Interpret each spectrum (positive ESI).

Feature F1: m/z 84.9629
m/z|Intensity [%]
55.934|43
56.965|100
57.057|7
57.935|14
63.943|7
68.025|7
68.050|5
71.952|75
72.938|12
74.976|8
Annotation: Likely inorganic or metal-containing ion. Confidence 0.80. Retention time: 0.5 min.

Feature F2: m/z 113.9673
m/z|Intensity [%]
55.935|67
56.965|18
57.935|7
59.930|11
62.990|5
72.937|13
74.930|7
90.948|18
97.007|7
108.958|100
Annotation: Likely inorganic or metal-containing ion. Confidence 0.80. Retention time: 0.5 min.

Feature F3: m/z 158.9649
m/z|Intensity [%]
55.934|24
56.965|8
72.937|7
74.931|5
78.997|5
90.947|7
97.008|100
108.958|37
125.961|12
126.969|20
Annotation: Likely inorganic or metal-containing ion. This scan alone may not settle the call. Confidence 0.60. Retention time: 0.6 min.

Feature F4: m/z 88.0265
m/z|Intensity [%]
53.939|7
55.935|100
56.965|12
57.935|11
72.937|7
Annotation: Likely inorganic or metal-containing ion. Confidence 0.80. Retention time: 0.6 min.

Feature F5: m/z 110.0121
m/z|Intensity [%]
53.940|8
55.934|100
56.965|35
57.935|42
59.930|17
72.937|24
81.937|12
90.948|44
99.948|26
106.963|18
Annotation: Likely inorganic or metal-containing ion. Confidence 0.80. Retention time: 0.7 min.

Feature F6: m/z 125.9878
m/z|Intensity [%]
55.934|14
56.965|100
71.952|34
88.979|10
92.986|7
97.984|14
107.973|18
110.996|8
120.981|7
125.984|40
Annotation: Likely inorganic or metal-containing ion. Confidence 0.80. Retention time: 0.9 min.

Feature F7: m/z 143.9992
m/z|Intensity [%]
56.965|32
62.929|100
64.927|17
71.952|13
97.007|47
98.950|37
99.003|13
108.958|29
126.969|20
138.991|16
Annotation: Likely inorganic or metal-containing ion. Confidence 0.80. Retention time: 1.0 min.

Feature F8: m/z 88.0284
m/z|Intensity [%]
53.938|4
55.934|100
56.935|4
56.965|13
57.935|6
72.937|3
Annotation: Likely inorganic or metal-containing ion. Confidence 0.80. Retention time: 1.0 min.

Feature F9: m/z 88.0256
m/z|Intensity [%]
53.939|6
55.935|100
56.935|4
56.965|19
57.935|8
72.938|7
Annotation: Likely inorganic or metal-containing ion. Confidence 0.80. Retention time: 1.1 min.

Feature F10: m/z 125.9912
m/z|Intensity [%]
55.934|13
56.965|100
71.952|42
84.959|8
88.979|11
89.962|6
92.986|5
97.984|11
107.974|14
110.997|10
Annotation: Likely inorganic or metal-containing ion. Confidence 0.80. Retention time: 1.2 min.

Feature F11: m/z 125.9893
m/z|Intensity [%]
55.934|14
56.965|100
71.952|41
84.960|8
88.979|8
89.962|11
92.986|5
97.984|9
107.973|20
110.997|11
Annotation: Likely inorganic or metal-containing ion. Confidence 0.80. Retention time: 1.4 min.

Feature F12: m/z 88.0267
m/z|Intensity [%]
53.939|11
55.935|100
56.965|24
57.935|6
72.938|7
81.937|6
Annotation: Likely inorganic or metal-containing ion. Confidence 0.80. Retention time: 1.5 min.

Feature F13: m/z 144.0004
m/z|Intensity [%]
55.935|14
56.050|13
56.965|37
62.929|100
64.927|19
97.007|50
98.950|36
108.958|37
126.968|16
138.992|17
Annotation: Likely inorganic or metal-containing ion. Confidence 0.80. Retention time: 1.5 min.

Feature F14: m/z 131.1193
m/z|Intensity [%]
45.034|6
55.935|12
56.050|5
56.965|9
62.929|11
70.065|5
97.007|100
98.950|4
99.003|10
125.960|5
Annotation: Tentative composition C6H15N2O+. This scan alone may not settle the call. Much of the strong signal is not assigned to this ion. Retention time: 1.6 min.

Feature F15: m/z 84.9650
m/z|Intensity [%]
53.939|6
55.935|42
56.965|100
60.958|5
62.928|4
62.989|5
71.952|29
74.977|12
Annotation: Likely inorganic or metal-containing ion. Confidence 0.80. Retention time: 1.8 min.

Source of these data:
Organism or sample type: Psiadia dentata
Material: leaves
Method: MS/MS collision energy 40 eV, positive mode
Data set: LC-MS/MS analysis of Psiadia dentata from Reunion Island
Tags: Psiadia, dentata, Reunion
